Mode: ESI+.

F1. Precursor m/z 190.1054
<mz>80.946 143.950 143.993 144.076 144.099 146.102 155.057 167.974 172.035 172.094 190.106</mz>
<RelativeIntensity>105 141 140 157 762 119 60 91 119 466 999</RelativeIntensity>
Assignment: Neutral losses: H2O to 172.094, CH2O2 to 144.099. Ion formula C8H16NO4+; adduct and structure open. This scan alone may not settle the call. Eluted at 122 s.

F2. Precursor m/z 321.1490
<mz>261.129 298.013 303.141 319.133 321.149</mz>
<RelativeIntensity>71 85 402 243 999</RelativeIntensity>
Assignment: Neutral losses: H2O to 303.141, C2H4O2 to 261.129. Tentative composition C19H22NaO3+. Another ion of the same compound would help confirm this. Eluted at 122 s.

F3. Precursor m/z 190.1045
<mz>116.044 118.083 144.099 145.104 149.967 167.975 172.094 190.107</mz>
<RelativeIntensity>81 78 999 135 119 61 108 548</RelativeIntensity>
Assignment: Neutral losses: H2O to 172.094, CH2O2 to 144.099. Eluted at 123 s.

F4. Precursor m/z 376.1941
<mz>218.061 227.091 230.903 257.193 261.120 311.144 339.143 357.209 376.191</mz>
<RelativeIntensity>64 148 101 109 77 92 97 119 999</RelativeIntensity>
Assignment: Tentative composition C15H31NNaO8+. Another ion of the same compound would help confirm this. Eluted at 124 s.

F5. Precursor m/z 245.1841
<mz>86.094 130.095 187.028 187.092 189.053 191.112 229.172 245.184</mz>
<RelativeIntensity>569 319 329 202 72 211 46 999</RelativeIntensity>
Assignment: Ion formula C12H25N2O3+; adduct and structure open. This scan alone may not settle the call. Some main peaks are unassigned, so the spectrum may be mixed. Eluted at 125 s.

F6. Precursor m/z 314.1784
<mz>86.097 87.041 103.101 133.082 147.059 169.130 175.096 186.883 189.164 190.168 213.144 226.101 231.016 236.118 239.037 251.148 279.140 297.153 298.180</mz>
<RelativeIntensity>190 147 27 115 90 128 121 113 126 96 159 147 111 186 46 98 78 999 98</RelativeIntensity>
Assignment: Neutral losses: NH3 to 297.153. Tentative composition C19H24NO3+. This scan alone may not settle the call. Eluted at 125 s.

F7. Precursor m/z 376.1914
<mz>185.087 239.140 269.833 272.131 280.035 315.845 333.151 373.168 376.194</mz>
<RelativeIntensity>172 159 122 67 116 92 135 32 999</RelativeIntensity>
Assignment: Tentative composition C15H31NNaO8+. Another ion of the same compound would help confirm this. Eluted at 125 s.

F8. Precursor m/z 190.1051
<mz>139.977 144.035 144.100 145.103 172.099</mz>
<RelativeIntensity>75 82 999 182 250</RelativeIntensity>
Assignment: Neutral losses: CH2O2 to 144.100. Tentative composition C8H16NO4+. This scan alone may not settle the call. Eluted at 126 s.

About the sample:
Organism: Homo sapiens
Acquired on: maXis
Study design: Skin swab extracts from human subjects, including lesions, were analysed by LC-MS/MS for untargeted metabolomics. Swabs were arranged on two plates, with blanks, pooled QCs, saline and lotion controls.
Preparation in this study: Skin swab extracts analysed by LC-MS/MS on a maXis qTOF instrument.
Material: skin swab extract
Data set: skin swabs
MassIVE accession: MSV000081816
